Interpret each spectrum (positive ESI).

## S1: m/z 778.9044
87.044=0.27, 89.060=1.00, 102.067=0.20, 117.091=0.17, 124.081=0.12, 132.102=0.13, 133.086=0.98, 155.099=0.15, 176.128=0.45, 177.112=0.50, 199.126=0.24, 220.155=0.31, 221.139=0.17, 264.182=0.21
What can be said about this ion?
Fragments with one fitting formula: 133.086 C6H13O3+, 132.102 C6H14NO2+, 117.091 C6H13O2+, 89.060 C4H9O2+, 87.044 C4H7O2+. RT 10.3 min.

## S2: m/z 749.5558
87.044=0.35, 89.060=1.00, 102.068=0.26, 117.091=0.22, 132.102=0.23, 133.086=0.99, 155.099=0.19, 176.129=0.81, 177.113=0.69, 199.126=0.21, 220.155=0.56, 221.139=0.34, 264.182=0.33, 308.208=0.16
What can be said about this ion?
Fragments with one fitting formula: 133.086 C6H13O3+, 132.102 C6H14NO2+, 117.091 C6H13O2+, 89.060 C4H9O2+, 87.044 C4H7O2+. RT 10.4 min.

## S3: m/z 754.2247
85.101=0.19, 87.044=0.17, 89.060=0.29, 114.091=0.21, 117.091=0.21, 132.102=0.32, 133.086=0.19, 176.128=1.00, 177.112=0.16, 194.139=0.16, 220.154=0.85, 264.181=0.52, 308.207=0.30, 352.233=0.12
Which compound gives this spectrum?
Candidate ion formulas, none certain: C26H44NO24+ (100% of fragment height); C39H36N3O13+ (100% of fragment height). Assuming C26H44NO24+: assigned ions: 352.233 C16H34NO7+, 308.207 C14H30NO6+, 264.181 C12H26NO5+, 220.154 C10H22NO4+, 194.139 C8H20NO4+, 177.112 C8H17O4+, 176.128 C8H18NO3+, 133.086 C6H13O3+, 132.102 C6H14NO2+, 117.091 C6H13O2+, 114.091 C6H12NO+, 89.060 C4H9O2+, 87.044 C4H7O2+, 85.101 C6H13+. RT 10.4 min.

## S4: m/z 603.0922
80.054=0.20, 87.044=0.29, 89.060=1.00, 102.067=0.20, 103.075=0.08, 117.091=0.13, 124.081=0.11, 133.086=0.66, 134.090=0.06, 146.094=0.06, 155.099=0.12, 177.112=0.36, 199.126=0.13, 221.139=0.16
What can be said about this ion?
Fragments with one fitting formula: 133.086 C6H13O3+, 117.091 C6H13O2+, 103.075 C5H11O2+, 89.060 C4H9O2+, 87.044 C4H7O2+. RT 10.5 min.

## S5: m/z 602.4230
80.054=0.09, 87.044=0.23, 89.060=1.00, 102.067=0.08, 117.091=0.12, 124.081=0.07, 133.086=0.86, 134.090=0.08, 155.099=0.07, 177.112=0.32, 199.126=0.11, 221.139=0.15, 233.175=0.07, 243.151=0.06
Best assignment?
Fragments with one fitting formula: 133.086 C6H13O3+, 117.091 C6H13O2+, 89.060 C4H9O2+, 87.044 C4H7O2+. RT 10.5 min.

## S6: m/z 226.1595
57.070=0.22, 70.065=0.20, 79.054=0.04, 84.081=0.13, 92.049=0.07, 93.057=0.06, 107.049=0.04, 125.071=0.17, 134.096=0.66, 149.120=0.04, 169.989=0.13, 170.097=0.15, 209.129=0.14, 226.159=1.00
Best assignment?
Ion formula C16H20N+; adduct and structure open. A better scan would help confirm this. RT 10.6 min.
Assigned peaks: 57.070 C4H9+ | 70.065 C4H8N+ | 79.054 C6H7+ | 84.081 C5H10N+ | 92.049 C6H6N+ | 134.096 C9H12N+ | 170.097 C12H12N+ | 226.159 C16H20N+ (precursor)

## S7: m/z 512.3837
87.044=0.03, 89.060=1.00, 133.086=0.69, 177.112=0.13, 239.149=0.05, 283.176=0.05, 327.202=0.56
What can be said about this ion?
Fragments with one fitting formula: 133.086 C6H13O3+, 89.060 C4H9O2+. RT 10.8 min.

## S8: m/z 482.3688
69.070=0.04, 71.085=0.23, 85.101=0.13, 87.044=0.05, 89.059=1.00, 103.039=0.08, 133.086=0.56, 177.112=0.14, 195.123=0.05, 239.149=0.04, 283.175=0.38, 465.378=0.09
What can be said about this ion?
Likely formula C24H48O8 ([M+NH4]+, ion C24H52NO8+). RT 10.9 min.
Assigned peaks: 69.070 C5H9+ | 71.085 C5H11+ | 85.101 C6H13+ | 87.044 C4H7O2+ | 89.059 C4H9O2+ | 103.039 C4H7O3+ | 133.086 C6H13O3+ | 177.112 C8H17O4+ | 195.123 C8H19O5+ | 239.149 C10H23O6+ | 283.175 C12H27O7+
Chance of each structure for C24H48O8 [M+NH4]+: 3,6,9,12,15,18-Hexaoxatriacontanoic acid, CCCCCCCCCCCCOCCOCCOCCOCCOCCOCC(=O)O (0.24) | none of these (0.76)

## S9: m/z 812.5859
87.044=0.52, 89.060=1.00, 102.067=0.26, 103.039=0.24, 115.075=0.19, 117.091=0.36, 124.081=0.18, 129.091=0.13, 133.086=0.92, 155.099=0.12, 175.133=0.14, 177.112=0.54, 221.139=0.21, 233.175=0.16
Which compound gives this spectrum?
Fragments with one fitting formula: 133.086 C6H13O3+, 129.091 C7H13O2+, 117.091 C6H13O2+, 115.075 C6H11O2+, 103.039 C4H7O3+, 89.060 C4H9O2+, 87.044 C4H7O2+. RT 11.0 min.

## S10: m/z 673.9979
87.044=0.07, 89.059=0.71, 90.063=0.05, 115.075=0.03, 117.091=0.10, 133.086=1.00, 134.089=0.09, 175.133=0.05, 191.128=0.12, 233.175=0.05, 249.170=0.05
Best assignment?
Fragments with one fitting formula: 133.086 C6H13O3+, 117.091 C6H13O2+, 89.059 C4H9O2+, 87.044 C4H7O2+. RT 11.2 min.

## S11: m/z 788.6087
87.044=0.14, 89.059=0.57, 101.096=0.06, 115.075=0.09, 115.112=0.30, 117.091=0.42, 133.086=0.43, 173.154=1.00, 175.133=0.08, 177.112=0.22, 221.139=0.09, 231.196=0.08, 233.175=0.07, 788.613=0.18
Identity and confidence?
Likely formula C40H82O13 ([M+NH4]+, ion C40H86NO13+). A better scan would help confirm this. RT 11.2 min.
Assigned peaks: 87.044 C4H7O2+ | 89.059 C4H9O2+ | 101.096 C6H13O+ | 115.075 C6H11O2+ | 115.112 C7H15O+ | 117.091 C6H13O2+ | 133.086 C6H13O3+ | 173.154 C10H21O2+ | 175.133 C9H19O3+ | 177.112 C8H17O4+ | 221.139 C10H21O5+ | 231.196 C13H27O3+ | 233.175 C12H25O4+ | 788.613 C40H86NO13+ (precursor)
Chance of each structure for C40H82O13 [M+NH4]+: CCCCCCCCCCCCCCCCOCCOCCOCCOCCOCCOCCOCCOCCOCCOCCOCCOCCO (0.29) | CCCCCCCCC(CCCCCC)COCCOCCOCCOCCOCCOCCOCCOCCOCCOCCOCCOCCO (0.04) | none of these (0.67)

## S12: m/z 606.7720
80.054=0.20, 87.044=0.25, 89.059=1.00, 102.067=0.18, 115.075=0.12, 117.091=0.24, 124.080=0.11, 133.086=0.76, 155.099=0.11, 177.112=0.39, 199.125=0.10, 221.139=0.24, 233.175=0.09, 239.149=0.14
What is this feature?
Fragments with one fitting formula: 133.086 C6H13O3+, 117.091 C6H13O2+, 115.075 C6H11O2+, 89.059 C4H9O2+, 87.044 C4H7O2+. RT 11.3 min.

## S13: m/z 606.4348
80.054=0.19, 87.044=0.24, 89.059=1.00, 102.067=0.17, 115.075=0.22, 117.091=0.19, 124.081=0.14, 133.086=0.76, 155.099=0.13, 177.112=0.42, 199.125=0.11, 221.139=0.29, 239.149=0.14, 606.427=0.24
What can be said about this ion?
Best ion formula, uncertain: C30H65KNO8+. This ion alone may not settle the call. RT 11.3 min.
Assigned peaks: 87.044 C4H7O2+ | 115.075 C6H11O2+ | 117.091 C6H13O2+ | 239.149 C10H23O6+

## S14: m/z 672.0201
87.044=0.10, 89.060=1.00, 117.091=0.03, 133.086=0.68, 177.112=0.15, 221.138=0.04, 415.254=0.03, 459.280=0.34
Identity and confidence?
Fragments with one fitting formula: 133.086 C6H13O3+, 89.060 C4H9O2+, 87.044 C4H7O2+. RT 11.3 min.

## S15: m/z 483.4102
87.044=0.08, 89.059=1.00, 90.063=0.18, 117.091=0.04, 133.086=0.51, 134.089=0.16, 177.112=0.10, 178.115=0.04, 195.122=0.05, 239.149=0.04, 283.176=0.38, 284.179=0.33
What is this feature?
Likely formula C25H52O7 ([M+NH4]+, ion C25H56NO7+). Likely class: Organooxygen compounds. What was isolated is the M+1 isotope of that ion. RT 11.4 min.

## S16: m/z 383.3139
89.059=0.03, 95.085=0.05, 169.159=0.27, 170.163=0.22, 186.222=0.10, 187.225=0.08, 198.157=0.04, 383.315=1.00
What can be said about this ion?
Ion formula C21H44NaO4+; adduct and structure open. This ion alone may not settle the call. RT 11.7 min.

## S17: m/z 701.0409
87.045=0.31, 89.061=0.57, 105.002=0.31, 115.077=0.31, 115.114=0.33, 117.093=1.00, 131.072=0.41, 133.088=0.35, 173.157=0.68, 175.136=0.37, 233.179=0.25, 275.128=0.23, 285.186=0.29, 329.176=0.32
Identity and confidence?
Unknown. RT 11.8 min.

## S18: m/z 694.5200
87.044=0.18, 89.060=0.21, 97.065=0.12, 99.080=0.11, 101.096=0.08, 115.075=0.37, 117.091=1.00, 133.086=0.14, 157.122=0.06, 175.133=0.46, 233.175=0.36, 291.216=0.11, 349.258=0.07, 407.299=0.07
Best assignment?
Fragments with one fitting formula: 157.122 C9H17O2+, 133.086 C6H13O3+, 117.091 C6H13O2+, 115.075 C6H11O2+, 101.096 C6H13O+, 99.080 C6H11O+, 97.065 C6H9O+, 89.060 C4H9O2+, 87.044 C4H7O2+. RT 11.9 min.

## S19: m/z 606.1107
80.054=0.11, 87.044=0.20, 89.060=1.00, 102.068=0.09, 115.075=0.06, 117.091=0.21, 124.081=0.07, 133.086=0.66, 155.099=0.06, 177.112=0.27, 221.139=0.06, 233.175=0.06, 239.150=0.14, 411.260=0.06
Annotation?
Fragments with one fitting formula: 133.086 C6H13O3+, 117.091 C6H13O2+, 115.075 C6H11O2+, 89.060 C4H9O2+, 87.044 C4H7O2+. RT 11.9 min.

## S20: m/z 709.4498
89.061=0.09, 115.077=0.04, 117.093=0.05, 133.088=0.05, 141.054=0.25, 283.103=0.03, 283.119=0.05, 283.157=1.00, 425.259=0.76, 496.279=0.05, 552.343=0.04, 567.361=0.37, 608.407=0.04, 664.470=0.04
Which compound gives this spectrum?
Best ion formula, uncertain: C34H70KO12+. This ion alone may not settle the call. RT 12.0 min.

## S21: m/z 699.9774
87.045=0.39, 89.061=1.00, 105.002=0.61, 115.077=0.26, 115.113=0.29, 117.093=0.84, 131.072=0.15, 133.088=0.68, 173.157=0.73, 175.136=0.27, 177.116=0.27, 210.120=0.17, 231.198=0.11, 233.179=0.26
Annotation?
Not annotated. RT 12.0 min.

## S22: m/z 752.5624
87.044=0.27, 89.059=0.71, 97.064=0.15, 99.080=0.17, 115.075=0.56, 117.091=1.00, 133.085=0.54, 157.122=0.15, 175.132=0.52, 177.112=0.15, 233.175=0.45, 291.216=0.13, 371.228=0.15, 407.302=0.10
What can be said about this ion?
Fragments with one fitting formula: 89.059 C4H9O2+, 87.044 C4H7O2+. RT 12.3 min.

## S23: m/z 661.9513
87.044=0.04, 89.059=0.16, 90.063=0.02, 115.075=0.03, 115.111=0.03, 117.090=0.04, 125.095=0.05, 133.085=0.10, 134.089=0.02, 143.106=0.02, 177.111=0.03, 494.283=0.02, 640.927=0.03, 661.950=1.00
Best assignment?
Fragments with one fitting formula: 143.106 C8H15O2+, 89.059 C4H9O2+, 87.044 C4H7O2+. RT 12.5 min.

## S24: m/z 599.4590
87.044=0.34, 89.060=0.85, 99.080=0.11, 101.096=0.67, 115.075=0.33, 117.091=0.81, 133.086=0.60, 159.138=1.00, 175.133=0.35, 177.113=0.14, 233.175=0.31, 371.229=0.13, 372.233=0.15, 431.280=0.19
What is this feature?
Fragments with one fitting formula: 159.138 C9H19O2+, 133.086 C6H13O3+, 117.091 C6H13O2+, 115.075 C6H11O2+, 101.096 C6H13O+, 99.080 C6H11O+, 89.060 C4H9O2+, 87.044 C4H7O2+. RT 12.5 min.

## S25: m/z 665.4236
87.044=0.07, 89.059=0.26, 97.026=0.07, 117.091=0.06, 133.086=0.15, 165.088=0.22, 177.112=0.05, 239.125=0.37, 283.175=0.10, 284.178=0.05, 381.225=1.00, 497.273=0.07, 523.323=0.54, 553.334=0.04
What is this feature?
Best ion formula, uncertain: C32H66KO11+. This ion alone may not settle the call. RT 12.5 min.

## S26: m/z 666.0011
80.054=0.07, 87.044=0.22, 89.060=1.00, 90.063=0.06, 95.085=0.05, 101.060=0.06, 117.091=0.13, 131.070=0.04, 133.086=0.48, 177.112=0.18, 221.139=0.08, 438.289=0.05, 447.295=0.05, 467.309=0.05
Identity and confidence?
Fragments with one fitting formula: 133.086 C6H13O3+, 117.091 C6H13O2+, 101.060 C5H9O2+, 89.060 C4H9O2+, 87.044 C4H7O2+. RT 12.9 min.

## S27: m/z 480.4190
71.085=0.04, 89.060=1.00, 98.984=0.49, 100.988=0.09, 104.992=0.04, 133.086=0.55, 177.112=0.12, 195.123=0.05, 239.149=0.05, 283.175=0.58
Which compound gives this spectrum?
Fragments with one fitting formula: 133.086 C6H13O3+, 89.060 C4H9O2+. RT 13.1 min.

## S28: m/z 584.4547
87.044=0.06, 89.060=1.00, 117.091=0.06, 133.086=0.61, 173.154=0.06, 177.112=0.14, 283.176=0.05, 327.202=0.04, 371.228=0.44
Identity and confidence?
Fragments with one fitting formula: 173.154 C10H21O2+, 133.086 C6H13O3+, 117.091 C6H13O2+, 89.060 C4H9O2+, 87.044 C4H7O2+. RT 13.4 min.

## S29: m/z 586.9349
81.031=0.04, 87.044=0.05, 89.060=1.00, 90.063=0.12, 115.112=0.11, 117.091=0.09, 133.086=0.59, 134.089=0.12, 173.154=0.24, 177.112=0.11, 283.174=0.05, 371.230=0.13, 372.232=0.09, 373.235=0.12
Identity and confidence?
Fragments with one fitting formula: 173.154 C10H21O2+, 133.086 C6H13O3+, 117.091 C6H13O2+, 115.112 C7H15O+, 89.060 C4H9O2+. RT 13.4 min.

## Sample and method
Sample origin: Burkholderia
Acquired on: Orbitrap ID-X
Medium: 2S4G
Method: Orbitrap ID-X LC-MS/MS
Extract: XAD resin
Project: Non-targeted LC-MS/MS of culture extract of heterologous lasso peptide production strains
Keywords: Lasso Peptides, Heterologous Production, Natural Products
